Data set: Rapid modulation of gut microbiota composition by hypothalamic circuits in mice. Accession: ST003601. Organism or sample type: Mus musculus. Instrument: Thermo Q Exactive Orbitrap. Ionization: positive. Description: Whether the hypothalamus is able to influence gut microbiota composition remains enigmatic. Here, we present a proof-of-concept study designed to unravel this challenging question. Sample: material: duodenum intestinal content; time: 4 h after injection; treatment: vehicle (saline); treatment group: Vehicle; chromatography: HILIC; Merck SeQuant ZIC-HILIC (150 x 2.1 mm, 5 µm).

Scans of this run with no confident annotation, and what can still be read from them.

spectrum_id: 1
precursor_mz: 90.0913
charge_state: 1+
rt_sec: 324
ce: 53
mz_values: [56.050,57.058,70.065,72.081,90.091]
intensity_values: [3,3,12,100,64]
[M+H]+ of C4H11NO, probably Dimethylethanolamine, CN(C)CCO. Class: Organonitrogen compounds. (p = 0.77).
Structure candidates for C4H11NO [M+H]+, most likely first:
  77% Dimethylethanolamine, CN(C)CCO
  23% other
Fragment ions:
  72.081 C4H10N+ loss of H2O
  90.091 C4H12NO+ precursor

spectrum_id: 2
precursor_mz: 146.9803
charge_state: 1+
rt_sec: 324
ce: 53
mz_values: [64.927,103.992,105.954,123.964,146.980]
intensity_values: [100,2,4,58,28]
Likely inorganic or metal-containing ion. (p = 0.80)

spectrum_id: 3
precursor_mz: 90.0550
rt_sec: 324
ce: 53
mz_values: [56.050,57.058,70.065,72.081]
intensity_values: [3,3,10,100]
Composition C3H8NO2+; not identified further. Some main peaks are unassigned, so the spectrum may be mixed. The spectrum may be mixed.

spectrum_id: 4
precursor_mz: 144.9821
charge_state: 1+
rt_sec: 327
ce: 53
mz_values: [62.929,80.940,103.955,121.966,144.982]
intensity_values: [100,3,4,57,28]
Likely inorganic or metal-containing ion. (p = 0.80)

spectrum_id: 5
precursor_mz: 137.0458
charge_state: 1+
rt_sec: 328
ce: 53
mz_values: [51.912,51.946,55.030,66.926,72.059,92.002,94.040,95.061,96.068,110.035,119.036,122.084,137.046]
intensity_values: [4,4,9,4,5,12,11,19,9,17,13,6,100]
Composition C5H5N4O+; not identified further. A better scan would help confirm this. (p = 0.98).
Fragment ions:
  55.030 C2H3N2+ loss of C3H2N2O
  92.002 C4N2O+•
  94.040 C4H4N3+ loss of HNCO
  110.035 C4H4N3O+ loss of HCN
  119.036 C5H3N4+ loss of H2O
  137.046 C5H5N4O+ precursor

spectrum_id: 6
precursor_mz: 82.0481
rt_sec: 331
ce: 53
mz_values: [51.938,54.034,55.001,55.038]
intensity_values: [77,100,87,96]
Composition C4H5N2+; not identified further. The selected precursor is its M+1 isotope peak.

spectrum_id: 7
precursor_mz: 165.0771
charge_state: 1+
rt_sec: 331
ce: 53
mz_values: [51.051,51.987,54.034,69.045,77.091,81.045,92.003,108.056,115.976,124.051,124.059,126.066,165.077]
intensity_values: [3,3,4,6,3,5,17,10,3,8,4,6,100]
Composition C7H9N4O+; not identified further. (p = 0.96).
Fragment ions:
  54.034 C3H4N+ loss of C4H5N3O
  69.045 C3H5N2+ loss of C4H4N2O
  81.045 C4H5N2+ loss of C3H4N2O
  108.056 C5H6N3+ loss of C2H3NO
  124.051 C5H6N3O+ loss of C2H3N
  126.066 C5H8N3O+ loss of C2HN
  165.077 C7H9N4O+ precursor

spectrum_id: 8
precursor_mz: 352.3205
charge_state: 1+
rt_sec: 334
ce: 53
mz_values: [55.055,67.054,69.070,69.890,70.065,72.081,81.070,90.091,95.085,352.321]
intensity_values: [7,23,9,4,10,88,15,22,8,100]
Tentatively 2-(dimethylamino)ethyl (9Z,12Z)-octadeca-9,12-dienoate, CCCCCC=CCC=CCCCCCCCC(=O)OCCN(C)C or a related isomer (C22H41NO2, [M+H]+). (p = 0.56).
Structure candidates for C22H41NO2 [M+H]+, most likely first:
  56% 2-(dimethylamino)ethyl (9Z,12Z)-octadeca-9,12-dienoate, CCCCCC=CCC=CCCCCCCCC(=O)OCCN(C)C
  5% N-(1-hydroxybutan-2-yl)octadeca-9,12-dienamide, CCCCCC=CCC=CCCCCCCCC(=O)NC(CC)CO
  39% other
Fragment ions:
  55.055 C4H7+
  67.054 C5H7+
  69.070 C5H9+
  70.065 C4H8N+
  72.081 C4H10N+
  81.070 C6H9+
  90.091 C4H12NO+
  95.085 C7H11+
  352.321 C22H42NO2+ precursor

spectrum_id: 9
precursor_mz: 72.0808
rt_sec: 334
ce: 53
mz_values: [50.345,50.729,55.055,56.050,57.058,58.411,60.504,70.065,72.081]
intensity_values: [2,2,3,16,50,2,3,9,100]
Composition C4H10N+; not identified further. May be an in-source fragment. (p = 1.00).
Fragment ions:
  55.055 C4H7+ loss of NH3
  56.050 C3H6N+ loss of CH4
  72.081 C4H10N+ precursor

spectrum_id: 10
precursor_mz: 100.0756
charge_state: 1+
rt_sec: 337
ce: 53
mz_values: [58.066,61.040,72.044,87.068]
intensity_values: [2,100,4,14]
Composition C5H10NO+; not identified further. Some main peaks are unassigned, so the spectrum may be mixed.

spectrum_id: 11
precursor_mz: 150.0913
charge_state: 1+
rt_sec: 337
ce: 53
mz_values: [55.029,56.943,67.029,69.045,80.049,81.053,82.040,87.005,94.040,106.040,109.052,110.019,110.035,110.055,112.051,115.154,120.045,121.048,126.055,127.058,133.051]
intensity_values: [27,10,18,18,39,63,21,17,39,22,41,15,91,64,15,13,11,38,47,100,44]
Composition C9H12NO+; not identified further. A better scan would help confirm this. Some main peaks are unassigned, so the spectrum may be mixed.

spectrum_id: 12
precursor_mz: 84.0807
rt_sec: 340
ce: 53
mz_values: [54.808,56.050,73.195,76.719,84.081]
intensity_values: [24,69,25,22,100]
Composition C5H10N+; not identified further. A better scan would help confirm this. The spectrum may be mixed.

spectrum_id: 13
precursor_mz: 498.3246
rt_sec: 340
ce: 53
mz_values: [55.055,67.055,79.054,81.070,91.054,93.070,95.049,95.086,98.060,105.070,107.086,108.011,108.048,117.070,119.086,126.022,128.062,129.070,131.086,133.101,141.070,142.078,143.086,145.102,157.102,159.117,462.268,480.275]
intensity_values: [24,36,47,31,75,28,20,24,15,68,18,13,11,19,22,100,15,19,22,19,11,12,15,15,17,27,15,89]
Best ion formula, uncertain: C27H48NO5S+. This spectrum alone may not be enough to confirm it. (p = 0.72) The spectrum may be mixed.
Structure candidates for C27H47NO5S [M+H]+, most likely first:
  11% CC(CCC(=O)NCCS(C)=O)C1CCC2C3C(O)C(O)C4CC(O)CCC4(C)C3CCC12C (in silico)
  3% CC(CCC(=O)NCCS(C)=O)C1CCC2C3C(O)CC4CC(O)CCC4(C)C3CC(O)C12C
  86% other
Fragment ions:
  55.055 C4H7+
  67.055 C5H7+
  79.054 C6H7+
  81.070 C6H9+
  91.054 C7H7+
  93.070 C7H9+
  95.049 C6H7O+
  95.086 C7H11+
  98.060 C5H8NO+
  105.070 C8H9+
  107.086 C8H11+
  108.011 C2H6NO2S+
  108.048 C3H10NOS+
  117.070 C9H9+
  119.086 C9H11+
  126.022 C2H8NO3S+
  128.062 C10H8+•
  129.070 C10H9+
  131.086 C10H11+
  133.101 C10H13+
  141.070 C11H9+
  142.078 C11H10+•
  143.086 C11H11+
  145.102 C11H13+
  157.102 C12H13+
  159.117 C12H15+

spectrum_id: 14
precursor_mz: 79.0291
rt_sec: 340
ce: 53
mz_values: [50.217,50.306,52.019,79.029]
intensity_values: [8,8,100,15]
C4H3N2+; most likely C4H2N2 as [M+H]+. No structure assigned. A better scan would help confirm this. (p = 0.77).
Fragment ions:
  52.019 C3H2N+ loss of HCN
  79.029 C4H3N2+ precursor

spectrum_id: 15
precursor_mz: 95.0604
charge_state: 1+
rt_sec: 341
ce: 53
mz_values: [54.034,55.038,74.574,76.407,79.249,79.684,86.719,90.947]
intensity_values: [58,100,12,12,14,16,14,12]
Composition C5H7N2+; not identified further. May be an in-source fragment. Some main peaks are unassigned, so the spectrum may be mixed.

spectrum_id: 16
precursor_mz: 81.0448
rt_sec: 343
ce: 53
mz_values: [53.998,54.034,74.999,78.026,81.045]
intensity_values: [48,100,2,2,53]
C4H5N2+; most likely C4H4N2 as [M+H]+. No structure assigned. A better scan would help confirm this. (p = 0.72).
Structure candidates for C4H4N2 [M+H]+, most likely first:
  30% Pyrimidine, c1cncnc1
  15% Pyrazine, c1cnccn1
  9% Pyridazine, c1ccnnc1
  46% other
Fragment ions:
  54.034 C3H4N+ loss of HCN
  81.045 C4H5N2+ precursor

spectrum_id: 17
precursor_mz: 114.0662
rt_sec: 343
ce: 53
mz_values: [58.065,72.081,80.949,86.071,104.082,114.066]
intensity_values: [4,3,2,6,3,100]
C4H8N3O+; most likely C4H7N3O as [M+H]+. No structure assigned. (p = 0.81).
Structure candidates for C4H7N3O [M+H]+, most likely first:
  28% Creatinine, CN1CC(=O)NC1=N
  72% other
Fragment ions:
  58.065 C3H8N+ loss of CN2O
  86.071 C3H8N3+ loss of CO
  114.066 C4H8N3O+ precursor

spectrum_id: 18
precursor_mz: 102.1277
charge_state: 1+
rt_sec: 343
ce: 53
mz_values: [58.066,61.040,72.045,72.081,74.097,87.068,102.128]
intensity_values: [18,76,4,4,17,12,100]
Composition C6H16N+; not identified further.

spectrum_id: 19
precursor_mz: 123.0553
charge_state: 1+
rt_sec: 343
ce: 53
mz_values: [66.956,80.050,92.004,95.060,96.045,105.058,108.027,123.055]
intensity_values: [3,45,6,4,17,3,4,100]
[M+H]+ of C6H6N2O, probably Nicotinamide, NC(=O)c1cccnc1. (p = 0.88).
Structure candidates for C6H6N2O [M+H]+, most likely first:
  88% Nicotinamide, NC(=O)c1cccnc1
  4% Isonicotinamide, NC(=O)c1ccncc1
  8% other
Fragment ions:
  80.050 C5H6N+ loss of HNCO
  95.060 C5H7N2+ loss of CO
  96.045 C5H6NO+ loss of HCN
  123.055 C6H7N2O+ precursor
